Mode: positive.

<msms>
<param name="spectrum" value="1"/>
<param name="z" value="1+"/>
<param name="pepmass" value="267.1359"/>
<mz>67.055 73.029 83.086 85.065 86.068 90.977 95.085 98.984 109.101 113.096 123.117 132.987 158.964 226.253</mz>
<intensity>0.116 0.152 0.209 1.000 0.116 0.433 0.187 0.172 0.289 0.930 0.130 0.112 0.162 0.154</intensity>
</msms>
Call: Tentative composition C13H19N2O4+. The call may need more than this one scan. RT = 5.8 min.
Structure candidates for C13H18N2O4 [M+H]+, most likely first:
- 2-(4-aminobutanoylamino)-3-(4-hydroxyphenyl)propanoic acid, NCCCC(=O)NC(Cc1ccc(O)cc1)C(=O)O 19%
- not listed 81%
Peaks:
- 67.055: C5H7+
- 73.029: C3H5O2+ (C10H14N2O2 lost)
- 83.086: C6H11+ (C7H8N2O4 lost)
- 85.065: C5H9O+ (C8H10N2O3 lost)
- 95.085: C7H11+ (C6H8N2O4 lost)
- 109.101: C8H13+ (C5H6N2O4 lost)
- 113.096: C7H13O+ (C6H6N2O3 lost)
- 123.117: C9H15+ (C4H4N2O4 lost)

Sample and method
Acquired on: Q Exactive
Study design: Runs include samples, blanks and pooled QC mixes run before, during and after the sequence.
Dataset: Laboratory UC Berkeley Metabolomics
Keywords: metabolomics, LC/MS
MassIVE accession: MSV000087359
